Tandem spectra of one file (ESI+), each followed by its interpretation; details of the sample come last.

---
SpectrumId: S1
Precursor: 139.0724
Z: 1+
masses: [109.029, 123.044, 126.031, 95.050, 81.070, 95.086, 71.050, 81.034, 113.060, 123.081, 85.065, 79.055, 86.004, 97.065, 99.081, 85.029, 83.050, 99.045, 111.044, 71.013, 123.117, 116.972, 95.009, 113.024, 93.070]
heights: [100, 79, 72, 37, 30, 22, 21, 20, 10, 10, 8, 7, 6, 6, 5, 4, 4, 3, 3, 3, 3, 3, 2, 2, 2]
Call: Best ion formula, uncertain: C6H12NaO2+. Possibly formed in the source. Much of the strong signal is not assigned to this ion. RT 8.0 min.

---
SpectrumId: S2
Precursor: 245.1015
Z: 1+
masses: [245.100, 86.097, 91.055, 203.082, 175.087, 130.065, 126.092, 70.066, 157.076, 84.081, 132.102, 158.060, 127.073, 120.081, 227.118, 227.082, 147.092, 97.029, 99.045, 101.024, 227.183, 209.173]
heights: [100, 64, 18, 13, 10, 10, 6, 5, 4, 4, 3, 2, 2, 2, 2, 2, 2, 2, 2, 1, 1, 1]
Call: Small ions: 157.076 C10H9N2+, 130.065 C9H8N+, 126.092 C7H12NO+, 91.055 C7H7+, 86.097 C5H12N+, 84.081 C5H10N+, 70.066 C4H8N+. Commonly read as 91.055 (benzyl or tropylium), though other structures fit. RT 7.9 min.

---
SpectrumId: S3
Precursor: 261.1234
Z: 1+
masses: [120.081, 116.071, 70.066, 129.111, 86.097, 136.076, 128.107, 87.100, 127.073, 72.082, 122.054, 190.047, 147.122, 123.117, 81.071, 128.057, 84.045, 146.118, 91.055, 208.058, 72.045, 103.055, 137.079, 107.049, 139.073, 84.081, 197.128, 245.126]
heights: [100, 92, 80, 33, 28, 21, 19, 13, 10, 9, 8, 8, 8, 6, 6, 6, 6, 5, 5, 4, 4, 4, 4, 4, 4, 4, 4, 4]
annotation: ["C8H10N+", "C5H10NO2+", "C4H8N+", null, "C5H12N+", "C8H10NO+", null, null, null, "C4H10N+", null, null, null, null, "C6H9+", null, "C4H6NO+", null, "C7H7+", null, "C3H6NO+", "C8H7+", null, "C7H7O+", null, null, null, null]
Call: Tentatively cyclo(tyrosyl-prolyl), O=C1NC(Cc2ccc(O)cc2)C(=O)N2CCCC12 or a related isomer (C14H16N2O3, [M+H]+). Class: Carboxylic acids and derivatives. RT 8.0 min.
Chance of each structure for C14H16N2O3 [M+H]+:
  0.69 cyclo(tyrosyl-prolyl), O=C1NC(Cc2ccc(O)cc2)C(=O)N2CCCC12
  0.08 cyclo(-L-Phe-D-6-Hyp), O=C1C(Cc2ccccc2)N=C(O)C2(O)CCCN12
  0.07 3S-hydroxylcyclo(S-Pro-S-Phe), O=C1NC(Cc2ccccc2)C(=O)N2C(O)CCC12
  0.04 cyclo(Phe-4-Hyp), O=C1C(Cc2ccccc2)N=C(O)C2CC(O)CN12
  0.12 something else

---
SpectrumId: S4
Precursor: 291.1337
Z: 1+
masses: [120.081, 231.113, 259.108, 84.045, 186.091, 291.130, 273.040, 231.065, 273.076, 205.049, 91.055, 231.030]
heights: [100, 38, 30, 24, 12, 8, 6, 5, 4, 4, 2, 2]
annotation: ["C8H10N+", "C13H15N2O2+", "C14H15N2O3+", "C4H6NO+", "C12H12NO+", null, null, "C13H11O4+", null, null, null, null]
Call: Tentatively COC(=O)CCC1NC(=O)C(Cc2ccccc2)NC1=O or a related isomer (C15H18N2O4, [M+H]+). Class: Carboxylic acids and derivatives. RT 8.7 min.
Chance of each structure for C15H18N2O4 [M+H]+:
  0.66 COC(=O)CCC1NC(=O)C(Cc2ccccc2)NC1=O
  0.34 something else

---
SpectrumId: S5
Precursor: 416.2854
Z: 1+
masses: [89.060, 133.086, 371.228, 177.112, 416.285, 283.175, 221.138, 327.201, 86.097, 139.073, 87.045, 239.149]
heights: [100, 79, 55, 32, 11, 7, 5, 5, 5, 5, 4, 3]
annotation: ["C4H9O2+", "C6H13O3+", "C16H35O9+", "C8H17O4+", "C18H42NO9+ (precursor)", "C12H27O7+", "C10H21O5+", "C14H31O8+", null, null, "C4H7O2+", null]
Call: C18H42NO9+; most likely C18H38O9 as [M+NH4]+. No structure assigned. RT 8.1 min.
Chance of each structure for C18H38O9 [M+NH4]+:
  0.41 3,6,9,12,15,18,21,24-octaoxahexacosan-1-ol, CCOCCOCCOCCOCCOCCOCCOCCOCCO
  0.59 something else

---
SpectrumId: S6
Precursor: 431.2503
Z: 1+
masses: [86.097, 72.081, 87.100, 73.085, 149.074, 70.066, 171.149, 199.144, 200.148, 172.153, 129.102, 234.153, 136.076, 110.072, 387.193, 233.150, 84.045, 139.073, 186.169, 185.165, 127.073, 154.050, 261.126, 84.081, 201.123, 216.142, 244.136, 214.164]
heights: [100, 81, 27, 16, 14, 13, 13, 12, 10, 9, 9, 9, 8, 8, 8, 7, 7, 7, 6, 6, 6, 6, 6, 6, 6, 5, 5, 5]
annotation: ["C5H12N+", "C4H10N+", null, null, null, "C4H8N+", "C9H19N2O+", "C10H19N2O2+", null, null, "C6H13N2O+", null, "C8H10NO+", "C5H8N3+", null, "C10H21N2O4+", "C4H6NO+", null, null, "C10H21N2O+", null, "C7H8NO3+", null, "C5H10N+", "C9H17N2O3+", null, null, null]
Call: Tentatively CCC(C)C(N)C(=O)NC(C)C(=O)NC(C(=O)NC(CCC(=O)O)C(=O)O)C(C)C or a related isomer (C19H34N4O7, [M+H]+). A better scan would help confirm this. RT 7.7 min.

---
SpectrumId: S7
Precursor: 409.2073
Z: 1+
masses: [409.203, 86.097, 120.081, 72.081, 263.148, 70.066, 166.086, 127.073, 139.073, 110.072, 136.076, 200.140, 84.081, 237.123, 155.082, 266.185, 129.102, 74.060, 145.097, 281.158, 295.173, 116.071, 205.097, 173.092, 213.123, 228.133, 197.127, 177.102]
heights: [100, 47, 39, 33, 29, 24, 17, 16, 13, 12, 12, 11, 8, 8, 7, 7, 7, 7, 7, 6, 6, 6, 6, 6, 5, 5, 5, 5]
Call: Small ions: 155.082 C7H11N2O2+, 136.076 C8H10NO+, 120.081 C8H10N+, 116.071 C5H10NO2+, 110.072 C5H8N3+, 86.097 C5H12N+, 84.081 C5H10N+, 74.060 C3H8NO+, 72.081 C4H10N+, 70.066 C4H8N+. Commonly read as 136.076 (tyrosine immonium), 120.081 (phenylalanine immonium), 110.072 (histidine immonium), though other structures fit. RT 7.7 min.

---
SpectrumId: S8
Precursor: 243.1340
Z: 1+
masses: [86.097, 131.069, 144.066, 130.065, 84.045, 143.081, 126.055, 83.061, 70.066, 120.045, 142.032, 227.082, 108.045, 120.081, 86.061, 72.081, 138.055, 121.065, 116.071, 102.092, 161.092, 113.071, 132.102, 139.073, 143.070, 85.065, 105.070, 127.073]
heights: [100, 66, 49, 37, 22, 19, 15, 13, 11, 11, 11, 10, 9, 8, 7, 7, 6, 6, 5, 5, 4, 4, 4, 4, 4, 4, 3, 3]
annotation: ["C5H12N+", null, "C6H10NO3+", "C9H8N+", "C4H6NO+", "C6H11N2O2+", "C6H8NO2+", "C4H7N2+", "C4H8N+", "C7H6NO+", null, null, "C6H6NO+", "C8H10N+", "C4H8NO+", "C4H10N+", "C7H8NO2+", "C8H9O+", "C5H10NO2+", "C5H12NO+", "C6H13N2O3+", "C5H9N2O+", null, null, null, null, null, null]
Call: Best ion formula, uncertain: C11H19N2O4+. RT 8.3 min.

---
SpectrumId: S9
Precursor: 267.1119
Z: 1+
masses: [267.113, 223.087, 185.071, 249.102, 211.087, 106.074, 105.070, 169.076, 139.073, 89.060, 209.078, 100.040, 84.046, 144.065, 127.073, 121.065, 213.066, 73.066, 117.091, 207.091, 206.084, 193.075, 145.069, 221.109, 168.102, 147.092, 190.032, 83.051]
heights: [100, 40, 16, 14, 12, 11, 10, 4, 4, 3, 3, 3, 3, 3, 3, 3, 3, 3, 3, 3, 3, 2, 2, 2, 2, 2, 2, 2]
annotation: ["C16H15N2O2+ (precursor)", "C14H11N2O+", "C11H9N2O+", "C16H13N2O+", "C13H11N2O+", null, "C8H9+", "C11H9N2+", null, null, null, "C4H6NO2+", null, null, null, "C8H9O+", "C12H9N2O2+", null, null, "C14H11N2+", null, null, null, "C15H13N2+", null, "C9H11N2+", null, null]
Call: C16H15N2O2+; most likely C16H14N2O2 as [M+H]+. No structure assigned. RT 8.4 min.
Chance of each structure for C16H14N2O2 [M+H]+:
  0.11 O=CCCCC(=O)c1nccc2c1[nH]c1ccccc12 (in silico)
  0.05 CC(=O)CCC(=O)c1nccc2c1[nH]c1ccccc12 (in silico)
  0.84 something else

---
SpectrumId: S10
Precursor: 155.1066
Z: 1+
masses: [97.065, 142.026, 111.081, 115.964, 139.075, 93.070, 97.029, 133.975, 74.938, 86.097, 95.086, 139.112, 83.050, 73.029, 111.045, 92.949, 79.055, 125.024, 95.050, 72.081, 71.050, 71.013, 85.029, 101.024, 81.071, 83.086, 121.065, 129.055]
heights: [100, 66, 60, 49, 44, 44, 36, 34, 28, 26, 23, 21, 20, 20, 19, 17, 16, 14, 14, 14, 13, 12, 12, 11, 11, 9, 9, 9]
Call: Losses from the precursor: C2H4O2 to 95.086. Small ions: 139.112 C9H15O+, 111.081 C7H11O+, 111.045 C6H7O2+, 97.065 C6H9O+, 97.029 C5H5O2+, 95.086 C7H11+, 95.050 C6H7O+, 93.070 C7H9+, 86.097 C5H12N+, 85.029 C4H5O2+, 83.086 C6H11+, 83.050 C5H7O+, 81.071 C6H9+, 79.055 C6H7+, 73.029 C3H5O2+, 71.050 C4H7O+, 71.013 C3H3O2+. Commonly read as 86.097 (leucine or isoleucine immonium), though other structures fit. RT 8.1 min.

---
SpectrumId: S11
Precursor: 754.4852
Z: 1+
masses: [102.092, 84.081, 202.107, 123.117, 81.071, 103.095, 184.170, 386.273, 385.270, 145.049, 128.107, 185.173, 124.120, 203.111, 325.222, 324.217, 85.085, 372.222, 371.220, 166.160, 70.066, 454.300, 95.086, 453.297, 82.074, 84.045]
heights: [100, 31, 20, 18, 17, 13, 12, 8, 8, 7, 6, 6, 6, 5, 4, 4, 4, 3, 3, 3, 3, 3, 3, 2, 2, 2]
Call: Candidate ion formulas, none certain: C39H68N3O11+ (score 0.23, explains 81%). Small ions: 128.107 C7H14NO+, 123.117 C9H15+, 102.092 C5H12NO+, 84.081 C5H10N+, 81.071 C6H9+. Commonly read as 84.081 (lysine or pipecolate immonium), though other structures fit. RT 8.7 min.

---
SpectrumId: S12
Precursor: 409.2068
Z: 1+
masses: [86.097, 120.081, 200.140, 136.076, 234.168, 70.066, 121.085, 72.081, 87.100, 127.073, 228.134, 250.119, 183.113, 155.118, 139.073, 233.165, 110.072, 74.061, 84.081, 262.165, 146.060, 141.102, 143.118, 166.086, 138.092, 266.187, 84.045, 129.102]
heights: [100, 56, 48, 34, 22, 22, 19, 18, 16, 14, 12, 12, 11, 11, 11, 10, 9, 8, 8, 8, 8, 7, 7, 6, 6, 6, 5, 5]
annotation: ["C5H12N+", "C8H10N+", "C9H18N3O2+", "C8H10NO+", null, "C4H8N+", null, "C4H10N+", null, null, "C10H18N3O3+", "C12H16N3O3+", "C9H15N2O2+", "C8H15N2O+", null, "C14H21N2O+", "C5H8N3+", "C3H8NO+", "C5H10N+", "C12H24NO5+", "C9H8NO+", "C7H13N2O+", "C7H15N2O+", "C9H12NO2+", "C8H12NO+", "C14H24N3O2+", "C4H6NO+", "C6H13N2O+"]
Call: Tentatively Leu-Tyr-Asn, CC(C)CC(N)C(=O)NC(Cc1ccc(O)cc1)C(=O)NC(CC(N)=O)C(=O)O or a related isomer (C19H28N4O6, [M+H]+). Class: Polypeptides. RT 7.8 min.

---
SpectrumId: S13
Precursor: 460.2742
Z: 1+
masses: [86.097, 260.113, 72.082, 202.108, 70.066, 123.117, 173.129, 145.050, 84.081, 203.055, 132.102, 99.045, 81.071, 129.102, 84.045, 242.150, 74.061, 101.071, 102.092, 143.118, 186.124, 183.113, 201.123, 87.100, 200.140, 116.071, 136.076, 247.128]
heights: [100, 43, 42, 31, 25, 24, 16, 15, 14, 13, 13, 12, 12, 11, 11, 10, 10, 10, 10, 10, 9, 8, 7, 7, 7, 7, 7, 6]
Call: Small ions: 173.129 C8H17N2O2+, 143.118 C7H15N2O+, 136.076 C8H10NO+, 132.102 C6H14NO2+, 129.102 C6H13N2O+, 123.117 C9H15+, 116.071 C5H10NO2+, 102.092 C5H12NO+, 101.071 C4H9N2O+, 99.045 C5H7O2+, 86.097 C5H12N+, 84.081 C5H10N+, 84.045 C4H6NO+, 81.071 C6H9+, 74.061 C3H8NO+, 72.082 C4H10N+, 70.066 C4H8N+. Commonly read as 86.097 (leucine or isoleucine immonium), 70.066 (proline immonium), though other structures fit. RT 7.8 min.

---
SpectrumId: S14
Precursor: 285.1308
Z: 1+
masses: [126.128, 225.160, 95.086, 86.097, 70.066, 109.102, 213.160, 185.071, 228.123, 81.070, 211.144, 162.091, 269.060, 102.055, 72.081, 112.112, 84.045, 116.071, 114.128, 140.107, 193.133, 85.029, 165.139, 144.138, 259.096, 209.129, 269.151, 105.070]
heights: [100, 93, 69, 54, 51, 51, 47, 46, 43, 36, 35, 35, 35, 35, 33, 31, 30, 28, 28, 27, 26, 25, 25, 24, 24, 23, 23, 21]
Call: Small ions: 165.139 C10H17N2+, 140.107 C8H14NO+, 126.128 C8H16N+, 116.071 C5H10NO2+, 114.128 C7H16N+, 112.112 C7H14N+, 109.102 C8H13+, 105.070 C8H9+, 102.055 C4H8NO2+, 95.086 C7H11+, 86.097 C5H12N+, 85.029 C4H5O2+, 84.045 C4H6NO+, 81.070 C6H9+, 72.081 C4H10N+, 70.066 C4H8N+. Commonly read as 86.097 (leucine or isoleucine immonium), 84.045 (glutamate or glutamine fragment), 70.066 (proline immonium), though other structures fit. RT 8.8 min.

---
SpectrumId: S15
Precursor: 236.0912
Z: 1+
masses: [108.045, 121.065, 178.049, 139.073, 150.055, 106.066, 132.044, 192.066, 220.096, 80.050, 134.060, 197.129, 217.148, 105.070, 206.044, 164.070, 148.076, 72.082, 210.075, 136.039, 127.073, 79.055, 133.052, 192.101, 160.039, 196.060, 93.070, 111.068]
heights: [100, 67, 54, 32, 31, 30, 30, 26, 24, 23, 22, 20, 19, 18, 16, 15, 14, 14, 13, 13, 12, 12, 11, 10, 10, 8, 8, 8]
annotation: ["C6H6NO+", "C8H9O+", "C9H8NO3+", null, "C8H8NO2+", "C7H8N+", "C8H6NO+", "C10H10NO3+", null, "C5H6N+", "C8H8NO+", null, null, "C8H9+", null, "C9H10NO2+", "C9H10NO+", "C4H10N+", null, "C7H6NO2+", null, "C6H7+", "C8H7NO+•", "C11H14NO2+", "C9H6NO2+", "C9H10NO4+", "C7H9+", null]
Call: Best ion formula, uncertain: C12H14NO4+. A better scan would help confirm this. RT 8.3 min.

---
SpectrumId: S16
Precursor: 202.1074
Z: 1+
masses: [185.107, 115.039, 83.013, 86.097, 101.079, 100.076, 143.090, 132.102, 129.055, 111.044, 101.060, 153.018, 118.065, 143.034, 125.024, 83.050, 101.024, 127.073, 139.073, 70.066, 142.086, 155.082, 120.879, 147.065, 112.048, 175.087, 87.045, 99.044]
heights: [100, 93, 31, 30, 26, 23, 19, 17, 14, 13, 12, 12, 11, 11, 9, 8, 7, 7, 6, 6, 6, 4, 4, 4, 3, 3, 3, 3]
annotation: [null, "C5H7O3+", "C4H3O2+", "C5H12N+", null, "C5H10NO+", null, "C6H14NO2+", "C6H9O3+", "C6H7O2+", "C5H9O2+", null, "C8H8N+", "C6H7O4+", "C6H5O3+", "C5H7O+", "C4H5O3+", null, null, "C4H8N+", "C7H12NO2+", null, null, null, null, null, null, null]
Call: Best ion formula, uncertain: C9H16NO4+. Possibly formed in the source. RT 7.8 min.

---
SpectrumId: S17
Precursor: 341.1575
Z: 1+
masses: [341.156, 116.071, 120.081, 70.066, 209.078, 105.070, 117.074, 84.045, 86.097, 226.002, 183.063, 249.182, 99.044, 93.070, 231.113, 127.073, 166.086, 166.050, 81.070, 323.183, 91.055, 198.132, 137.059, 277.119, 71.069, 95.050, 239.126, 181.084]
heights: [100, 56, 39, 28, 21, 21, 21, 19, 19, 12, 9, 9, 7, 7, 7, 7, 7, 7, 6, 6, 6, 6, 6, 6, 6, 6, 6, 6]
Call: Small ions: 120.081 C8H10N+, 116.071 C5H10NO2+, 105.070 C8H9+, 99.044 C5H7O2+, 95.050 C6H7O+, 93.070 C7H9+, 91.055 C7H7+, 86.097 C5H12N+, 84.045 C4H6NO+, 81.070 C6H9+, 70.066 C4H8N+. Commonly read as 120.081 (phenylalanine immonium), 86.097 (leucine or isoleucine immonium), 84.045 (glutamate or glutamine fragment), though other structures fit. RT 8.8 min.

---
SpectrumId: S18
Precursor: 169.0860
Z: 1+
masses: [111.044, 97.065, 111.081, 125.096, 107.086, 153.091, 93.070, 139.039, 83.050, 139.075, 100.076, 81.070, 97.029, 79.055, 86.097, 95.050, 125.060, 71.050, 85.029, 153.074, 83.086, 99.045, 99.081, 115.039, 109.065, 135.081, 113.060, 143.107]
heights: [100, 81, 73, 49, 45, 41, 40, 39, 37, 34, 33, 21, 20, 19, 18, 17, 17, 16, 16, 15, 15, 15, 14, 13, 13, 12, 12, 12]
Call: Losses from the precursor: CH2O to 139.075, CO2 to 125.096, C2H4O2 to 109.065, C3H2O3 to 83.086. Small ions: 139.039 C7H7O3+, 135.081 C9H11O+, 125.096 C8H13O+, 125.060 C7H9O2+, 115.039 C5H7O3+, 113.060 C6H9O2+, 111.081 C7H11O+, 111.044 C6H7O2+, 109.065 C7H9O+, 107.086 C8H11+, 100.076 C5H10NO+, 99.081 C6H11O+, 99.045 C5H7O2+, 97.065 C6H9O+, 97.029 C5H5O2+, 95.050 C6H7O+, 93.070 C7H9+, 85.029 C4H5O2+, 83.086 C6H11+, 83.050 C5H7O+, 81.070 C6H9+, 79.055 C6H7+, 71.050 C4H7O+. RT 8.4 min.

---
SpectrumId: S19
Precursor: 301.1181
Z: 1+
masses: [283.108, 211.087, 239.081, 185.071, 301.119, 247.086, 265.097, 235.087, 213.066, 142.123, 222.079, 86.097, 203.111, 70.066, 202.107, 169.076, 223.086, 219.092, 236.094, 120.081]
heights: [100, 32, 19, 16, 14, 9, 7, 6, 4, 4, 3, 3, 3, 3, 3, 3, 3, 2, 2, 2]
annotation: ["C16H15N2O3+", "C13H11N2O+", "C14H11N2O2+", "C11H9N2O+", "C16H17N2O4+ (precursor)", "C16H11N2O+", "C16H13N2O2+", "C15H11N2O+", "C12H9N2O2+", null, null, null, null, null, null, null, null, null, null, null]
Call: Tentatively 3,4,5-trihydroxy-1-(9H-pyrido[3,4-b]indol-1-yl)pentan-1-one, O=C(CC(O)C(O)CO)c1nccc2c1[nH]c1ccccc12 (C16H16N2O4, [M+H]+). Class: Harmala alkaloids. RT 7.9 min.
Chance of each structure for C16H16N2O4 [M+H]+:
  0.63 3,4,5-trihydroxy-1-(9H-pyrido[3,4-b]indol-1-yl)pentan-1-one, O=C(CC(O)C(O)CO)c1nccc2c1[nH]c1ccccc12
  0.03 3,4,5-trihydroxy-2-(9H-pyrido[3,4-b]indol-1-yl)pentanal, O=CC(c1nccc2c1[nH]c1ccccc12)C(O)C(O)CO
  0.34 something else

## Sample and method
Study organism: Streptomyces
Acquired on: Q Exactive
Study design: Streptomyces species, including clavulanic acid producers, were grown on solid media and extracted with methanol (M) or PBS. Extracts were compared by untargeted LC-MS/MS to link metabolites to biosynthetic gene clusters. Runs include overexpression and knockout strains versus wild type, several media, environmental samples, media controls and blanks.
Sample: extract: methanol
Project: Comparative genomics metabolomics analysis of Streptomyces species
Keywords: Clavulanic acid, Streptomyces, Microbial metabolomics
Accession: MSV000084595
